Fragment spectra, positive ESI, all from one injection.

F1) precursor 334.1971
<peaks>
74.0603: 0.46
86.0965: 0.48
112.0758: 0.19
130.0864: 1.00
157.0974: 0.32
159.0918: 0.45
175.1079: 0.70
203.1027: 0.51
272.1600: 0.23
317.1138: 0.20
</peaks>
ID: [M+H]+ of C14H27N3O6; a weak lead is Thr-Thr-Leu, CC(C)CC(NC(=O)C(NC(=O)C(N)C(C)O)C(C)O)C(=O)O or something close to it. Class: Polypeptides. Estimated probability 0.51. Elutes at 0.8 min.
Candidates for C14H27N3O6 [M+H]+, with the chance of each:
Thr-Thr-Leu, CC(C)CC(NC(=O)C(NC(=O)C(N)C(C)O)C(C)O)C(=O)O: 15%
Thr-Thr-Ile, CCC(C)C(NC(=O)C(NC(=O)C(N)C(C)O)C(C)O)C(=O)O: 11%
something else: 74%
Assigned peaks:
74.0603: C3H8NO+
86.0965: C5H12N+
112.0758: C6H10NO+
130.0864: C6H12NO2+
157.0974: C7H13N2O2+
159.0918: C10H11N2+
175.1079: C7H15N2O3+
203.1027: C8H15N2O4+
272.1600: C12H22N3O4+ loss of C2H6O2

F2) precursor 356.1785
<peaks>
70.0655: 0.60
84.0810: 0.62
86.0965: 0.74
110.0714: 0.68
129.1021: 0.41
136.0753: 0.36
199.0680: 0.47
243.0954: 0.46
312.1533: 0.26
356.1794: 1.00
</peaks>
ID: Likely formula C14H27N3O6 ([M+Na]+, ion C14H27N3NaO6+). Estimated probability 0.80. Elutes at 0.9 min.
Assigned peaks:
70.0655: C4H8N+
84.0810: C5H10N+
86.0965: C5H12N+
110.0714: C5H8N3+
129.1021: C6H13N2O+
136.0753: C8H10NO+
243.0954: C8H16N2NaO5+
312.1533: C12H23N3NaO5+ loss of C2H4O
356.1794: C14H27N3NaO6+ precursor

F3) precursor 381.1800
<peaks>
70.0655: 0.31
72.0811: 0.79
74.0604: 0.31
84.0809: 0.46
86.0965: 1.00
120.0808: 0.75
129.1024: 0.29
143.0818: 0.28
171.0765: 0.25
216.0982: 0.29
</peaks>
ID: By mass alone: 171.0765 C7H11N2O3+, 143.0818 C6H11N2O2+, 129.1024 C6H13N2O+, 120.0808 C8H10N+, 86.0965 C5H12N+, 84.0809 C5H10N+, 74.0604 C3H8NO+, 72.0811 C4H10N+, 70.0655 C4H8N+. Often a marker: 120.0808 (phenylalanine immonium), 86.0965 (leucine or isoleucine immonium), 84.0809 (lysine or pipecolate immonium); isomers are possible. Ranked ion formulas (unconfirmed): C22H25N2O4+ (score 0.40, explains 87%); C14H29N4O6S+ (score 0.18, explains 100%). Elutes at 0.9 min.

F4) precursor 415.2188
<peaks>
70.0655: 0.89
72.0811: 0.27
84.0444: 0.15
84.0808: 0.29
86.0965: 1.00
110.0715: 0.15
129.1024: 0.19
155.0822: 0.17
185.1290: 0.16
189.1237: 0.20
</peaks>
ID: Ion formula probably C18H31N4O7+. Estimated probability 0.77. Elutes at 0.8 min.
Assigned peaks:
70.0655: C4H8N+
72.0811: C4H10N+
84.0444: C4H6NO+
84.0808: C5H10N+
86.0965: C5H12N+
110.0715: C5H8N3+
129.1024: C6H13N2O+
155.0822: C7H11N2O2+
185.1290: C9H17N2O2+
189.1237: C8H17N2O3+

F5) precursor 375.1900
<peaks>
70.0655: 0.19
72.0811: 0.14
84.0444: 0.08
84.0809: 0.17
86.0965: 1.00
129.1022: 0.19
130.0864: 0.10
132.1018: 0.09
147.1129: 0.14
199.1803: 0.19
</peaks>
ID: By mass alone: 147.1129 C6H15N2O2+, 130.0864 C6H12NO2+, 129.1022 C6H13N2O+, 86.0965 C5H12N+, 84.0809 C5H10N+, 84.0444 C4H6NO+, 72.0811 C4H10N+, 70.0655 C4H8N+. Often a marker: 86.0965 (leucine or isoleucine immonium), 84.0809 (lysine or pipecolate immonium), 70.0655 (proline immonium); isomers are possible. Ranked ion formulas (unconfirmed): C20H27N2O5+ (score 0.09, explains 89%). Elutes at 0.9 min.

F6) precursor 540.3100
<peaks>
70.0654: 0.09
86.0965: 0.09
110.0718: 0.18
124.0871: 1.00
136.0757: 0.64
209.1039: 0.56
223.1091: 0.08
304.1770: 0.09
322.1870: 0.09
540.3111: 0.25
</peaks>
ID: By mass alone: 136.0757 C8H10NO+, 124.0871 C6H10N3+, 86.0965 C5H12N+, 70.0654 C4H8N+. Often a marker: 136.0757 (tyrosine immonium); isomers are possible. Elutes at 0.9 min.

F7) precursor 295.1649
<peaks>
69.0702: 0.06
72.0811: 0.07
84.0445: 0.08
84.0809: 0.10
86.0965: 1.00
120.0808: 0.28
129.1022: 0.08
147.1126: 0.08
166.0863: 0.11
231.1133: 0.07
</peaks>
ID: Likely H-Leu-Tyr-OH, CC(C)CC(N)C(=O)NC(Cc1ccc(O)cc1)C(=O)O or a close isomer (C15H22N2O4, [M+H]+). Class: Carboxylic acids and derivatives. Estimated probability 0.85. Elutes at 0.9 min.
Candidates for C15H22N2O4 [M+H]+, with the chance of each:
Ile-Tyr, CCC(C)C(N)C(=O)NC(Cc1ccc(O)cc1)C(=O)O: 27%
H-Leu-Tyr-OH, CC(C)CC(N)C(=O)NC(Cc1ccc(O)cc1)C(=O)O: 11%
something else: 62%
Assigned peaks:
69.0702: C5H9+
72.0811: C4H10N+
84.0445: C4H6NO+
84.0809: C5H10N+
86.0965: C5H12N+
120.0808: C8H10N+
129.1022: C6H13N2O+
147.1126: C6H15N2O2+
166.0863: C9H12NO2+
231.1133: C13H15N2O2+ loss of C2H8O2

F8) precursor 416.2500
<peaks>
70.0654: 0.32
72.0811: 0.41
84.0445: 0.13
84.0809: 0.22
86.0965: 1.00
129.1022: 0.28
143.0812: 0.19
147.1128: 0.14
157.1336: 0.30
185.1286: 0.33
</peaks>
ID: Ion formula probably C18H34N5O6+. Estimated probability 0.69. Elutes at 0.8 min.
Assigned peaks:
70.0654: C4H8N+
72.0811: C4H10N+
84.0445: C4H6NO+
84.0809: C5H10N+
86.0965: C5H12N+
129.1022: C6H13N2O+
143.0812: C6H11N2O2+
147.1128: C6H15N2O2+
157.1336: C8H17N2O+
185.1286: C9H17N2O2+

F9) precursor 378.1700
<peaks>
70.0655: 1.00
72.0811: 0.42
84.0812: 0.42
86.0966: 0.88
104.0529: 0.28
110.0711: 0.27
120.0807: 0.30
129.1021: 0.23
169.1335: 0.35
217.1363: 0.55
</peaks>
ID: Ion formula probably C15H28N3O6S+. Estimated probability 0.69. Elutes at 0.8 min.
Assigned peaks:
70.0655: C4H8N+
72.0811: C4H10N+
84.0812: C5H10N+
86.0966: C5H12N+
104.0529: C4H10NS+
110.0711: C5H8N3+
120.0807: C8H10N+
129.1021: C6H13N2O+
169.1335: C9H17N2O+
217.1363: C10H21N2OS+

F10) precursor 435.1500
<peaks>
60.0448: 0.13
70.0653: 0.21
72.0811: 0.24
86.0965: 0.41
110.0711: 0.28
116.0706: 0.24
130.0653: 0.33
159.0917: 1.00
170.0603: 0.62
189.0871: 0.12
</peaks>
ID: Likely NC(Cc1c[nH]c2ccccc12)C(=O)NC(CC(=O)O)C(=O)NC(CC(=O)O)C(=O)O or a close isomer (C19H22N4O8, [M+H]+). Class: Polypeptides. Estimated probability 0.76. Elutes at 0.8 min.
Candidates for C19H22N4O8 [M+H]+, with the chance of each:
NC(Cc1c[nH]c2ccccc12)C(=O)NC(CC(=O)O)C(=O)NC(CC(=O)O)C(=O)O: 76%
something else: 24%
Assigned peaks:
60.0448: C2H6NO+
70.0653: C4H8N+
72.0811: C4H10N+
86.0965: C5H12N+
110.0711: C5H8N3+
116.0706: C5H10NO2+
130.0653: C9H8N+
159.0917: C10H11N2+
170.0603: C11H8NO+
189.0871: C7H13N2O4+

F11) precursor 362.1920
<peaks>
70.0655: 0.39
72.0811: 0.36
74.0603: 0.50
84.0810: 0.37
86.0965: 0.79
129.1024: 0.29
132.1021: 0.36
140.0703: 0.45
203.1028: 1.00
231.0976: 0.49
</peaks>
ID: [M+H]+ of C15H27N3O7; a weak lead is Thr-Glu-Ile, CCC(C)C(NC(=O)C(CCC(=O)O)NC(=O)C(N)C(C)O)C(=O)O or something close to it. Class: Polypeptides. Estimated probability 0.51. Elutes at 0.9 min.
Candidates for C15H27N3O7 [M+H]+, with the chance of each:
Thr-Glu-Leu, CC(C)CC(NC(=O)C(CCC(=O)O)NC(=O)C(N)C(C)O)C(=O)O: 25%
Thr-Glu-Ile, CCC(C)C(NC(=O)C(CCC(=O)O)NC(=O)C(N)C(C)O)C(=O)O: 9%
something else: 66%
Assigned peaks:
70.0655: C4H8N+
72.0811: C4H10N+
74.0603: C3H8NO+
84.0810: C5H10N+
86.0965: C5H12N+
129.1024: C6H13N2O+
132.1021: C6H14NO2+
140.0703: C7H10NO2+
203.1028: C8H15N2O4+
231.0976: C9H15N2O5+

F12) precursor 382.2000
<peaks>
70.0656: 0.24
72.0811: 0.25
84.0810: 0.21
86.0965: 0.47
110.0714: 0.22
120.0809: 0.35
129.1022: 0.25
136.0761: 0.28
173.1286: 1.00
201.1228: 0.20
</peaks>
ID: By mass alone: 173.1286 C8H17N2O2+, 136.0761 C8H10NO+, 129.1022 C6H13N2O+, 120.0809 C8H10N+, 110.0714 C5H8N3+, 86.0965 C5H12N+, 84.0810 C5H10N+, 72.0811 C4H10N+, 70.0656 C4H8N+. Often a marker: 136.0761 (tyrosine immonium), 120.0809 (phenylalanine immonium), 110.0714 (histidine immonium); isomers are possible. Elutes at 0.8 min.

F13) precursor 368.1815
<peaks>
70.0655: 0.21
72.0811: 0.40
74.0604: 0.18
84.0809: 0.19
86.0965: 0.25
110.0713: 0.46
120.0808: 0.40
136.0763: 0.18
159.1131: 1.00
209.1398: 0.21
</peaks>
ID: [M+H]+ of C17H25N3O6; a weak lead is Ser-Val-Tyr, CC(C)C(NC(=O)C(N)CO)C(=O)NC(Cc1ccc(O)cc1)C(=O)O or something close to it. This scan alone may not settle the call. Estimated probability 0.51. Elutes at 0.9 min.
Candidates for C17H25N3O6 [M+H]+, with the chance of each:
Ser-Val-Tyr, CC(C)C(NC(=O)C(N)CO)C(=O)NC(Cc1ccc(O)cc1)C(=O)O: 23%
Val-Ser-Tyr, CC(C)C(N)C(=O)NC(CO)C(=O)NC(Cc1ccc(O)cc1)C(=O)O: 4%
something else: 73%
Assigned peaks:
70.0655: C4H8N+
72.0811: C4H10N+
74.0604: C3H8NO+
84.0809: C5H10N+
86.0965: C5H12N+
110.0713: C5H8N3+
120.0808: C8H10N+
136.0763: C8H10NO+
159.1131: C7H15N2O2+

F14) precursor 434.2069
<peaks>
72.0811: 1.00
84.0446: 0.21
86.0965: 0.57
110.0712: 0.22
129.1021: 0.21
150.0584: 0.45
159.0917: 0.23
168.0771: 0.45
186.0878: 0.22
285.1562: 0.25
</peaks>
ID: Likely formula C17H31N5O6S ([M+H]+, ion C17H32N5O6S+). This scan alone may not settle the call. Estimated probability 0.89. Elutes at 1.0 min.
Candidates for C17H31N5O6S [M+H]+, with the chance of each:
CSCCC(NC(=O)C(CC(N)=O)NC(=O)CNC(=O)C(N)CC(C)C)C(=O)O (in silico): 7%
CCC(C)C(N)C(=O)NCC(=O)NC(CC(N)=O)C(=O)NC(CCSC)C(=O)O (in silico): 3%
something else: 90%
Assigned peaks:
72.0811: C4H10N+
84.0446: C4H6NO+
86.0965: C5H12N+
110.0712: C5H8N3+
129.1021: C6H13N2O+
150.0584: C5H12NO2S+
159.0917: C10H11N2+
168.0771: C7H10N3O2+
186.0878: C7H12N3O3+
285.1562: C12H21N4O4+

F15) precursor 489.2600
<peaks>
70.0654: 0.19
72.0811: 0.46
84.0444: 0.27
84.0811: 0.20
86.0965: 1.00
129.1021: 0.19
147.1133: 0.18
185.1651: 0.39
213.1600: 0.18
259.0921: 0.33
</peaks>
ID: By mass alone: 147.1133 C6H15N2O2+, 86.0965 C5H12N+, 84.0811 C5H10N+, 84.0444 C4H6NO+, 72.0811 C4H10N+, 70.0654 C4H8N+. Often a marker: 86.0965 (leucine or isoleucine immonium), 84.0811 (lysine or pipecolate immonium), 84.0444 (glutamate or glutamine fragment); isomers are possible. Ranked ion formulas (unconfirmed): C26H37N2O7+ (score 0.26, explains 91%). Elutes at 0.9 min.

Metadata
Species: Mus musculus
Mass spectrometer: Q Exactive
Sample metadata: extract: methanol-water (1:1); method: reverse phase C18, positive ESI, Q Exactive; material: caecum
Dataset: ABX 3D Mouse Plates 1-16
